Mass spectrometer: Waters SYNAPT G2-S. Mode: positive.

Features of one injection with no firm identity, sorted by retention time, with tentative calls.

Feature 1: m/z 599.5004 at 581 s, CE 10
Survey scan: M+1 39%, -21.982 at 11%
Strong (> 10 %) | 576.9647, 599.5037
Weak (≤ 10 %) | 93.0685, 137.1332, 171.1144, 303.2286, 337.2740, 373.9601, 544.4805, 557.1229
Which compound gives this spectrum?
Ion formula probably C39H67O4+. This scan alone may not settle the call.

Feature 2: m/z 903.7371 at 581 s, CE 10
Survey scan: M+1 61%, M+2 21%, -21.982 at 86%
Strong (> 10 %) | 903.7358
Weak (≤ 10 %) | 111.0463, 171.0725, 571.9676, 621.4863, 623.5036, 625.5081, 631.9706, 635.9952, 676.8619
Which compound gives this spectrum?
Ion formula probably C59H99O6+. This scan alone may not settle the call.

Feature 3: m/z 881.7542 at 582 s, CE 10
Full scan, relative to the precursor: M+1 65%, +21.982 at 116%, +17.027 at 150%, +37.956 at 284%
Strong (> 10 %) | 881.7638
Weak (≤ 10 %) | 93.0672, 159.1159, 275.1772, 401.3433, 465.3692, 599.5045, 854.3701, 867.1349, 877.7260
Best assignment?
No confident formula. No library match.

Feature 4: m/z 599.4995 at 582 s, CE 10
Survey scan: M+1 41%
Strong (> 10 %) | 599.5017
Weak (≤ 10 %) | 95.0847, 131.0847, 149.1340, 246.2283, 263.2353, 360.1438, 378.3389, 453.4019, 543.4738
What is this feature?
Ion formula probably C39H67O4+.

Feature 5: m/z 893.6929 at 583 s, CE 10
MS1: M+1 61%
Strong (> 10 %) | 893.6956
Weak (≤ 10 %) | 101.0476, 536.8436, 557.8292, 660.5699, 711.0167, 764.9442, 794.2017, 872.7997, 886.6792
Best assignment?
Ion formula probably C55H98KO6+. Another ion of the same compound would help confirm this.

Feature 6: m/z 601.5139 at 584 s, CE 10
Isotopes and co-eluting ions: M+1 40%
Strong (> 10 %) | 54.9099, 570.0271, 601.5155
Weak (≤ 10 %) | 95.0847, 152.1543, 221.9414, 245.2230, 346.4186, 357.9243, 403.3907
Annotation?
Ion formula probably C39H69O4+.

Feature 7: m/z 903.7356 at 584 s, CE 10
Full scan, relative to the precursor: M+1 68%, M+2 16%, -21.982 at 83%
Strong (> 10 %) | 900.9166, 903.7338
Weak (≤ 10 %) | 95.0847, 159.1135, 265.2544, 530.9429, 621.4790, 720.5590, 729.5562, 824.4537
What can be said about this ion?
Ion formula probably C59H99O6+. This scan alone may not settle the call.

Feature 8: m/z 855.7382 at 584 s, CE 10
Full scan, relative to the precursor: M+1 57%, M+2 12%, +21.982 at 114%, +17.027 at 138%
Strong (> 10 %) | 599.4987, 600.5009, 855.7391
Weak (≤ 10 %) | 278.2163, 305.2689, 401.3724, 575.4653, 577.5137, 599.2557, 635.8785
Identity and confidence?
Ion formula probably C55H99O6+.

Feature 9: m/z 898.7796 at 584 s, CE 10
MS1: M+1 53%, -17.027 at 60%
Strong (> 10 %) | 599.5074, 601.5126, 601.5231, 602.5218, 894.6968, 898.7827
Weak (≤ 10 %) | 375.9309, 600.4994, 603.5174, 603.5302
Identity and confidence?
Ion formula C57H104NO6+; adduct and structure open.

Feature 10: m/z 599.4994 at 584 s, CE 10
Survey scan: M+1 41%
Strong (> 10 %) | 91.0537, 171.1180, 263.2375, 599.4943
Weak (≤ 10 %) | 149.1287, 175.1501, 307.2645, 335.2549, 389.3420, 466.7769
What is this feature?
No confident formula. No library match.

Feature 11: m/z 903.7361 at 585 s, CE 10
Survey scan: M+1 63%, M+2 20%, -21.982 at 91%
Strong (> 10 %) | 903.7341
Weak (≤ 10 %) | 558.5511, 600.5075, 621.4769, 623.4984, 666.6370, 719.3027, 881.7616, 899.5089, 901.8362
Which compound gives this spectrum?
Ion formula C57H100NaO6+; adduct and structure open. Another ion of the same compound would help confirm this.

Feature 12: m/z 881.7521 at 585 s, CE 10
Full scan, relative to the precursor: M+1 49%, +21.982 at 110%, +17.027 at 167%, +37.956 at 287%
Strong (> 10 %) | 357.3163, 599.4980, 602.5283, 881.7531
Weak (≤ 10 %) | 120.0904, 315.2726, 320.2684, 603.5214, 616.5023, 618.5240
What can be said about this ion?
Ion formula probably C57H101O6+.

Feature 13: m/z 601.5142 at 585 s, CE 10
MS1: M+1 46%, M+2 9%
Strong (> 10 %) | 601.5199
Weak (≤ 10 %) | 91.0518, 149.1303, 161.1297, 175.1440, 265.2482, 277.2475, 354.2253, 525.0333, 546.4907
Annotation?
Ion formula probably C39H69O4+. This scan alone may not settle the call.

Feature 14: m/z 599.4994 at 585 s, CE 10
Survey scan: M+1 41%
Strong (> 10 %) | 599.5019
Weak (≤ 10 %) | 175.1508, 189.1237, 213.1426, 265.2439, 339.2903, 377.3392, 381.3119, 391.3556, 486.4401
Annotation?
Ion formula probably C39H67O4+. This scan alone may not settle the call.

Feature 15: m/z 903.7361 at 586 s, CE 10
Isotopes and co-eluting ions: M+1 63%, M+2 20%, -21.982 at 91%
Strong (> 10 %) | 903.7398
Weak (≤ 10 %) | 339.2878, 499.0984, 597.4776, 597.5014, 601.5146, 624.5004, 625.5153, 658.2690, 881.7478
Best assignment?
Ion formula C57H100NaO6+; adduct and structure open. Another ion of the same compound would help confirm this.

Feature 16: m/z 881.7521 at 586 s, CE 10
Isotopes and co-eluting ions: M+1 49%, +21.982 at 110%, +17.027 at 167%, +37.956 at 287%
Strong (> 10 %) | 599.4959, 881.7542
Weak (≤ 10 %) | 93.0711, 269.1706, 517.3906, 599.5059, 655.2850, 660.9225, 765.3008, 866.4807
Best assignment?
Ion formula probably C57H101O6+. This scan alone may not settle the call.

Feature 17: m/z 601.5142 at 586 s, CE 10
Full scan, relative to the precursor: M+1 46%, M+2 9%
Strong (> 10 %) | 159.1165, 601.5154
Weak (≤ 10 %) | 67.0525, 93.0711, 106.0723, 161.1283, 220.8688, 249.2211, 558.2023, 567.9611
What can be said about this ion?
Ion formula probably C39H69O4+.

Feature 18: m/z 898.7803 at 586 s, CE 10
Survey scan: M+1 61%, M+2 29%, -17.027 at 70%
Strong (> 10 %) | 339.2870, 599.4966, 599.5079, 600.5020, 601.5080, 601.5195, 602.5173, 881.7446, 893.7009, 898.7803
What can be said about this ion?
Ion formula C57H104NO6+; adduct and structure open. Likely class: Glycerolipids. This scan alone may not settle the call. (p = 0.97).
Peaks: 339.2870 C21H39O3+; 601.5080 C38H67NO4+•; 601.5195 C39H69O4+; 898.7803 C57H104NO6+ precursor

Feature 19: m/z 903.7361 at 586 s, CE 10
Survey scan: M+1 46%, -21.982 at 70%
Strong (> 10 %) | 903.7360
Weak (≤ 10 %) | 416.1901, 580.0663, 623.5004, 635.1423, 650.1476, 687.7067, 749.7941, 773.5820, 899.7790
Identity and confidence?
Ion formula probably C57H100NaO6+. Another ion of the same compound would help confirm this.

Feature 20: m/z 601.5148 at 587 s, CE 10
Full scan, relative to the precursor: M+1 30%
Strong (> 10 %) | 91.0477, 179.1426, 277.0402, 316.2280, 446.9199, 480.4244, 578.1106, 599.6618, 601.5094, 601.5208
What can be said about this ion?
Ion formula probably C39H69O4+. This scan alone may not settle the call.

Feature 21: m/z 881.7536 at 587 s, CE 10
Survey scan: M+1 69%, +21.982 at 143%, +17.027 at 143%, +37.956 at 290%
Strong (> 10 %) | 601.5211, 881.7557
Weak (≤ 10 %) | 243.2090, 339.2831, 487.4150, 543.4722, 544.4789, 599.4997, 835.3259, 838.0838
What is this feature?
Ion formula probably C57H101O6+.

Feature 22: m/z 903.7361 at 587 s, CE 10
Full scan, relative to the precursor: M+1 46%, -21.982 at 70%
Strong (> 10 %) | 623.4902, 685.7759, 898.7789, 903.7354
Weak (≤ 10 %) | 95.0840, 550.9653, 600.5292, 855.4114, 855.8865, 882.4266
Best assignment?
Ion formula probably C59H99O6+. This scan alone may not settle the call.

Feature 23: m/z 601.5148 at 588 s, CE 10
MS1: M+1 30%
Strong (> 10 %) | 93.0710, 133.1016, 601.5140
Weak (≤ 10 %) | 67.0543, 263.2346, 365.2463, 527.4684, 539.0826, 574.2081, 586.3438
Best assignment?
Ion formula probably C39H69O4+.

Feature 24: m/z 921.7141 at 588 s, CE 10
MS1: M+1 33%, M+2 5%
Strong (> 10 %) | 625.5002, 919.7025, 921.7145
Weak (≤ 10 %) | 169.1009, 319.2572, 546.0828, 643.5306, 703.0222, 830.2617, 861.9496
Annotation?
No confident formula. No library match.

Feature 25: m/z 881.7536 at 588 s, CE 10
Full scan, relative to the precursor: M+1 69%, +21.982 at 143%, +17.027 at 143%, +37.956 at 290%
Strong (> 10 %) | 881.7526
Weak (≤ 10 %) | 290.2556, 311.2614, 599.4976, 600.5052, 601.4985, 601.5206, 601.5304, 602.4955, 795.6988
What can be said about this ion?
Ion formula probably C57H101O6+.

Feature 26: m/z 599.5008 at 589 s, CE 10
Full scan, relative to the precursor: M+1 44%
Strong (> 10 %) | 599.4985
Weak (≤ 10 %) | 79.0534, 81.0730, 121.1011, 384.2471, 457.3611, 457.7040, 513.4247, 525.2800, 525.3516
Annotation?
Ion formula probably C39H67O4+. This scan alone may not settle the call.

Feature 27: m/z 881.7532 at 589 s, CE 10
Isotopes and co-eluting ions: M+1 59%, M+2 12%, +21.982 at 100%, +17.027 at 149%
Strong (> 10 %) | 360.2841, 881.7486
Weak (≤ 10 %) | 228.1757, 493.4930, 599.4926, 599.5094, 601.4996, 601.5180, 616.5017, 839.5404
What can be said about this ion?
No confident formula. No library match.

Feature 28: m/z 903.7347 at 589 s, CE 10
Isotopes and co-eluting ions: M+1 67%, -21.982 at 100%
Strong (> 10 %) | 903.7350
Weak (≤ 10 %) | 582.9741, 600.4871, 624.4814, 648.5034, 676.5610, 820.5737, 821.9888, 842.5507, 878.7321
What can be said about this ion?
Ion formula probably C59H99O6+. This scan alone may not settle the call.

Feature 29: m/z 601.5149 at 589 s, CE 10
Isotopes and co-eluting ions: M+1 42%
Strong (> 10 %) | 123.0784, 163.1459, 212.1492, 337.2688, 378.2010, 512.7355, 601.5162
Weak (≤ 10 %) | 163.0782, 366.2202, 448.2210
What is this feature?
Ion formula probably C39H69O4+. This scan alone may not settle the call.

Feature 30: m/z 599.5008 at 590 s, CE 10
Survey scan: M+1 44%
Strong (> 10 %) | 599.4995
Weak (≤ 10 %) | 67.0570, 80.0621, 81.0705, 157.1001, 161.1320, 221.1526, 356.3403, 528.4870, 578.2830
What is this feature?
Ion formula probably C39H67O4+. This scan alone may not settle the call.

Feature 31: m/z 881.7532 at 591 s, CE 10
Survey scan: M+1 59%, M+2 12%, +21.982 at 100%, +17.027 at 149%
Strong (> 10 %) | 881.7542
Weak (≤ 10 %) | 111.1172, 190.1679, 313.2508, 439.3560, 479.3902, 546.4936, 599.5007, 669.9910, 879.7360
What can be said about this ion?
Ion formula probably C57H101O6+.

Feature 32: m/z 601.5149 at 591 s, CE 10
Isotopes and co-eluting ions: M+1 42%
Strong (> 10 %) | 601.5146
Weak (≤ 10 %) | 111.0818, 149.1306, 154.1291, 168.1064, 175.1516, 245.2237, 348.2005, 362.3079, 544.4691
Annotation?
Ion formula probably C39H69O4+. This scan alone may not settle the call.

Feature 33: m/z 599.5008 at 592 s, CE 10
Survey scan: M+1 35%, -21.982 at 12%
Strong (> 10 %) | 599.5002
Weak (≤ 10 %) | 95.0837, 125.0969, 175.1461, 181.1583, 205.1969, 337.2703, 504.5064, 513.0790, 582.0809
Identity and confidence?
Ion formula probably C39H67O4+. This scan alone may not settle the call.

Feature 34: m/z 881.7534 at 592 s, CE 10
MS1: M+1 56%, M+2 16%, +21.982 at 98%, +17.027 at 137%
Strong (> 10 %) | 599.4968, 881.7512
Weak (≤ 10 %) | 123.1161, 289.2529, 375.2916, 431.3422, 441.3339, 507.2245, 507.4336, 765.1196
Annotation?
Ion formula probably C57H101O6+. This scan alone may not settle the call.
